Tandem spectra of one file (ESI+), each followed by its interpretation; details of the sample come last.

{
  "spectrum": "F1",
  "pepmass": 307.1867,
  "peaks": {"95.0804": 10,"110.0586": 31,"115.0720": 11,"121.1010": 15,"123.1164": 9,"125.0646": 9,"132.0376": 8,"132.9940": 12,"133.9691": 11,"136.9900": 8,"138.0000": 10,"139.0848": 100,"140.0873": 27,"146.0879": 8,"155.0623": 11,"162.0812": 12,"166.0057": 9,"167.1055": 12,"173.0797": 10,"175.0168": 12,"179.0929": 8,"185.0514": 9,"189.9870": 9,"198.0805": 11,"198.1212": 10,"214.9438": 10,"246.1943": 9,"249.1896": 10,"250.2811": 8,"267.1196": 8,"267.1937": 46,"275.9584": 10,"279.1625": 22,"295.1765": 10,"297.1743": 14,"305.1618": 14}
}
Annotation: Low-mass fragments fit 123.1164 C9H15+, 121.1010 C9H13+. No formula scored well. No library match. RT 567 s.

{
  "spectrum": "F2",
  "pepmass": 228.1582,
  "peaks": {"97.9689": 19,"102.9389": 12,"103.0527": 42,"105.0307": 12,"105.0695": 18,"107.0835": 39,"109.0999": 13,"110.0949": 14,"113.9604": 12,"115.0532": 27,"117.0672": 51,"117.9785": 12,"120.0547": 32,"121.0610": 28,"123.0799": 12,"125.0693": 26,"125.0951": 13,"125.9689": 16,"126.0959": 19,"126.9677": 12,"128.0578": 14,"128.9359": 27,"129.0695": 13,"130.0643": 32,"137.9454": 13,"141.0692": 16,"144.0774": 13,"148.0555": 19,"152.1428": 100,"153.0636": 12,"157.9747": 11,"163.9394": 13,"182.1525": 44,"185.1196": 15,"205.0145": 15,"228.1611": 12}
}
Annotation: Neutral losses: CH2O2 to 182.1525. Peaks explained: 182.1525 C11H20NO+, 152.1428 C10H18N+, 130.0643 C9H8N+, 117.0672 C9H9+, 107.0835 C8H11+, 103.0527 C8H7+. Best ion formula, uncertain: C12H22NO3+. RT 507 s.

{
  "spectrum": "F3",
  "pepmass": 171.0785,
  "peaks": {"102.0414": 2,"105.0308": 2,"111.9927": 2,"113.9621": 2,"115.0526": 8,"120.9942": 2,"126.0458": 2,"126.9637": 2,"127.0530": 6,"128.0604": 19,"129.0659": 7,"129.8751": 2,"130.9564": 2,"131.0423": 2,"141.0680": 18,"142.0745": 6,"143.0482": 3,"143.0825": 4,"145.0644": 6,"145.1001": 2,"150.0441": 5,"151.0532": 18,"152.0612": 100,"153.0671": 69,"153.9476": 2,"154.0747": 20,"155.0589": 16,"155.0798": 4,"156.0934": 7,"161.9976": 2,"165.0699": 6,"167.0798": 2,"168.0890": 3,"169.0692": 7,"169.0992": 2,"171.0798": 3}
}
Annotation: Neutral losses: H2O to 153.0671, CH2O to 141.0680. Best ion formula, uncertain: C12H11O+. The call may need more than this one scan. RT 493 s.

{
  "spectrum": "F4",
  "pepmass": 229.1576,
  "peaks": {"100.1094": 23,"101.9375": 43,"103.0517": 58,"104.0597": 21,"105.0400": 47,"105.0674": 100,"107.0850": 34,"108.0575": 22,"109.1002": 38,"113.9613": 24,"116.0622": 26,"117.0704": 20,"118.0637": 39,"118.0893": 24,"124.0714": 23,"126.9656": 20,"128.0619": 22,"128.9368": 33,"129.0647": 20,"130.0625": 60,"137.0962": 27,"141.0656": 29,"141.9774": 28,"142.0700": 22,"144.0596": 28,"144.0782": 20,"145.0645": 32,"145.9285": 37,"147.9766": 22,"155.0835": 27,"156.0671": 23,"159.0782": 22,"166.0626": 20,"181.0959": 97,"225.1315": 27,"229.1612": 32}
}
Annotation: Low-mass fragments fit 107.0850 C8H11+. No formula scored well. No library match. RT 497 s.

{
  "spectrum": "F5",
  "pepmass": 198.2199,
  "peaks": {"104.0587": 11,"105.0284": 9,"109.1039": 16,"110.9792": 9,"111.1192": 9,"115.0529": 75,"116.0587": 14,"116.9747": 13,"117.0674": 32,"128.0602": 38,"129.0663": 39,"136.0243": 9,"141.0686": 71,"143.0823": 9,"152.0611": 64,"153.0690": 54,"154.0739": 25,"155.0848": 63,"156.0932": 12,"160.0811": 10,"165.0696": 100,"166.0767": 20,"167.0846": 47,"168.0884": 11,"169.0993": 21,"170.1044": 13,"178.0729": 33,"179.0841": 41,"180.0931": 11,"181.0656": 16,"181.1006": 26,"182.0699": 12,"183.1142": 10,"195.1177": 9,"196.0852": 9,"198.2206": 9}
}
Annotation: Best ion formula, uncertain: C13H28N+. A better scan would help confirm this. Some main peaks are unassigned, so the spectrum may be mixed. RT 496 s.

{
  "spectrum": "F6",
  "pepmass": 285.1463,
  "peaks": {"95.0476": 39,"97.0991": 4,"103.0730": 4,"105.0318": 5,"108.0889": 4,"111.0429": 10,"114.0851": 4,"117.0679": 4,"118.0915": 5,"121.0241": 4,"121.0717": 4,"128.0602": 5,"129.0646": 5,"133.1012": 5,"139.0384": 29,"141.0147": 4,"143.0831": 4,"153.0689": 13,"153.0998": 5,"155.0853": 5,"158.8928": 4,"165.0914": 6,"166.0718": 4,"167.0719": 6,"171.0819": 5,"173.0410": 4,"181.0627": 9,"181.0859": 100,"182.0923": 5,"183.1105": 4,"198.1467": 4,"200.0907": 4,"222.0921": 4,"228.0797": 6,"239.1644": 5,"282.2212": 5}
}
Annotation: Best ion formula, uncertain: C18H21O3+. A better scan would help confirm this. RT 512 s.

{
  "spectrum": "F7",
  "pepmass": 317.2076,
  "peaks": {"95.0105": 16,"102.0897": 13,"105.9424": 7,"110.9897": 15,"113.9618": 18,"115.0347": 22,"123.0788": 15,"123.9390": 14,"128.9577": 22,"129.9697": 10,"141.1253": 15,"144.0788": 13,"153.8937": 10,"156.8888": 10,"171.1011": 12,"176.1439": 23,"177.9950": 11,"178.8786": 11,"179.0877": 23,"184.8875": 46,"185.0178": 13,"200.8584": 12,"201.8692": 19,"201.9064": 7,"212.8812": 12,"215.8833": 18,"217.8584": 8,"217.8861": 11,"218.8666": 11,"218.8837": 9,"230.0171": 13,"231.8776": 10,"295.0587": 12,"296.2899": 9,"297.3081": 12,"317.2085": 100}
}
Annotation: Composition C18H30NaO3+; not identified further. Another ion of the same compound would help confirm this. Some main peaks are unassigned, so the spectrum may be mixed. RT 636 s.

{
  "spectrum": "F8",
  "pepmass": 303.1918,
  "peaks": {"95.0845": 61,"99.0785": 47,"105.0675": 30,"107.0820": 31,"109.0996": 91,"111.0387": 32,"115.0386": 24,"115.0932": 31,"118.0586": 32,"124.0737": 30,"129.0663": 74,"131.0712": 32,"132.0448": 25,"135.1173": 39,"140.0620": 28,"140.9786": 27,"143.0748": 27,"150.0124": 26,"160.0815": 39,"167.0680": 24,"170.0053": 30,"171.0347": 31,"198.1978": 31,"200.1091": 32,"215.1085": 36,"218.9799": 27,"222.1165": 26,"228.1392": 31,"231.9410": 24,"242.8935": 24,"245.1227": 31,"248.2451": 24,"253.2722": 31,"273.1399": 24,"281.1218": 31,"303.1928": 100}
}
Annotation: Composition C17H28NaO3+; not identified further. Another ion of the same compound would help confirm this. Some main peaks are unassigned, so the spectrum may be mixed. RT 602 s.

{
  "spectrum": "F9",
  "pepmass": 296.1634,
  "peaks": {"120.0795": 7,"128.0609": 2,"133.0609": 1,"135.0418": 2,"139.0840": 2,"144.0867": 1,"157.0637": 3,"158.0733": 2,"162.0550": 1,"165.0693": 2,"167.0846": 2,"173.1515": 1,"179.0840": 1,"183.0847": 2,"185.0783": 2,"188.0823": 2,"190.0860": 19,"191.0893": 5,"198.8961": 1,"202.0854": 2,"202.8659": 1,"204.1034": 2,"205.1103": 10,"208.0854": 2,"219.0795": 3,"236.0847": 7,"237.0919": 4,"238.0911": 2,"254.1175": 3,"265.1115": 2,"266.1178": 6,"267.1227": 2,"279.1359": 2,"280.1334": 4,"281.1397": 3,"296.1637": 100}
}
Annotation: Neutral losses: C3H6 to 254.1175. Fragments: 280.1334 C18H18NO2+, 266.1178 C17H16NO2+, 190.0860 C11H12NO2+, 120.0795 C8H10N+. Ion C19H22NO2+, likely [M+H]+ of C19H21NO2; structure open. RT 516 s.

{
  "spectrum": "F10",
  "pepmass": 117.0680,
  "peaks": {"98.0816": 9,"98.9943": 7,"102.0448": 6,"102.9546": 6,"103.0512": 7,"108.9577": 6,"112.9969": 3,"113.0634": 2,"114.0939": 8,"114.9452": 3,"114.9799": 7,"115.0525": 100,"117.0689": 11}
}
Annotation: Formula candidates: C9H9+ (35% of fragment height). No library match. RT 491 s.

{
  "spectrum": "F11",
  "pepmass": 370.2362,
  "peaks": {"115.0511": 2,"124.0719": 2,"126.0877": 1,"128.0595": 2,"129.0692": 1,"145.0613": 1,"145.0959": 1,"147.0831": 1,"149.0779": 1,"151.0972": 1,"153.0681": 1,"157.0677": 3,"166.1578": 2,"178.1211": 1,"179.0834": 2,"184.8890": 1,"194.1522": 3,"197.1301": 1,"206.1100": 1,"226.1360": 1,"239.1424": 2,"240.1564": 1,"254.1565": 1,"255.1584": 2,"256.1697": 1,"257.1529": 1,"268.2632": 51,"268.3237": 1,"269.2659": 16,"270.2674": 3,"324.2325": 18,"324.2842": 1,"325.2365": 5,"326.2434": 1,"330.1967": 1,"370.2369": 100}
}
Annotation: Formula candidates: C20H36NO3S+ (82% of fragment height). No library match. RT 552 s.

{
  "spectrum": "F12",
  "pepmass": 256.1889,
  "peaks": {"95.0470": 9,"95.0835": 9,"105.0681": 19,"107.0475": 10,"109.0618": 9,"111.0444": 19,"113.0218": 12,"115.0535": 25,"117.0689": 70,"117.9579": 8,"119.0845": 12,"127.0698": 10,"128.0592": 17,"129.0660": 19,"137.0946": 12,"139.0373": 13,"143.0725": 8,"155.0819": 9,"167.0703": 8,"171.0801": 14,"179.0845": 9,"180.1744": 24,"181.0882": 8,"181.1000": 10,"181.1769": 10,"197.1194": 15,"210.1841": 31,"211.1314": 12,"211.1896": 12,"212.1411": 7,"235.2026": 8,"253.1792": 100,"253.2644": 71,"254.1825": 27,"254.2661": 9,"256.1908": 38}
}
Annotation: Neutral losses: C2H7N to 211.1314, CH2O2 to 210.1841. No formula scored well. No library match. RT 567 s.

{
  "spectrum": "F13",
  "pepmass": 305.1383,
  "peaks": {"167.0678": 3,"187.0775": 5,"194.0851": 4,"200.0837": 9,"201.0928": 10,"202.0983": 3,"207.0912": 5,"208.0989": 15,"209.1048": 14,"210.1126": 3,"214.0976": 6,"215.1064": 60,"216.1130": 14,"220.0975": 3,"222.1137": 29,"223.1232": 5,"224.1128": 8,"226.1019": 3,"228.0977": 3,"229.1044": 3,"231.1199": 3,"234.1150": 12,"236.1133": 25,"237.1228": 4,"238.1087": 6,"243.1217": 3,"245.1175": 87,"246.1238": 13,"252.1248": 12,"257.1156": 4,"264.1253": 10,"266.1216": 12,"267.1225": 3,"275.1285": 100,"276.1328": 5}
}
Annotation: Reads as calcium adduct ion (CaC12H24N3O2Na+). RT 584 s.

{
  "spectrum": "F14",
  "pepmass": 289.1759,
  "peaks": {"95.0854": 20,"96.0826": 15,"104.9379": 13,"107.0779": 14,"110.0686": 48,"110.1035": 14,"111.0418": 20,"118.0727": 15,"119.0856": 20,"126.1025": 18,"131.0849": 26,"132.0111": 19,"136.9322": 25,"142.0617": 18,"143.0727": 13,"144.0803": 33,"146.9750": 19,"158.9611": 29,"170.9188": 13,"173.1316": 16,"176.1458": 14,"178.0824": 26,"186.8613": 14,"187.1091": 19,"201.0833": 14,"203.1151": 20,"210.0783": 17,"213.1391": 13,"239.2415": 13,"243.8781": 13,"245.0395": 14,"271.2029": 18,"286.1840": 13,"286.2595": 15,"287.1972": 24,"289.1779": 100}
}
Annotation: Composition C16H26NaO3+; not identified further. Another ion of the same compound would help confirm this. Some main peaks are unassigned, so the spectrum may be mixed. RT 566 s.

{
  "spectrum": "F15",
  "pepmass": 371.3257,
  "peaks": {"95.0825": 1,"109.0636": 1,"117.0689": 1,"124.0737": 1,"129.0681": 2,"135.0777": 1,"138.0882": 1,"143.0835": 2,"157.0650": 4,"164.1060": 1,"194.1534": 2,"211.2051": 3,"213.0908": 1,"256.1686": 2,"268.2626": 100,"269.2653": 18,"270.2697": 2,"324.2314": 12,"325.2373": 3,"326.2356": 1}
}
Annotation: Best ion formula, uncertain: C21H43N2O3+. RT 551 s.

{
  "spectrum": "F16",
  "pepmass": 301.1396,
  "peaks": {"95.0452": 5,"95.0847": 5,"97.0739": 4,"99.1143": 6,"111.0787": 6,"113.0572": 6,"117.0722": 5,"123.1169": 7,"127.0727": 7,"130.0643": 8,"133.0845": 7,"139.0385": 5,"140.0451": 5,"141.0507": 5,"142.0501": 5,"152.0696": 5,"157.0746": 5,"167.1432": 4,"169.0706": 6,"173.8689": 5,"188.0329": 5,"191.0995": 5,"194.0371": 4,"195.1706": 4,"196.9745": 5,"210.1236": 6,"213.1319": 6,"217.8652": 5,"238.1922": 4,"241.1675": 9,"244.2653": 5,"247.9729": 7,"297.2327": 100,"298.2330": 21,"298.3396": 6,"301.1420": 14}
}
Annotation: Low-mass fragments fit 130.0643 C9H8N+, 123.1169 C9H15+, 99.1143 C7H15+. No formula scored well. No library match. RT 635 s.

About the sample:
Source: Photorhabdus
Instrument: impact
Preparation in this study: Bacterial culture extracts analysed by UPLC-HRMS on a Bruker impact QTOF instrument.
Study: Xenorhabdus Photorhabdus GoetheUni
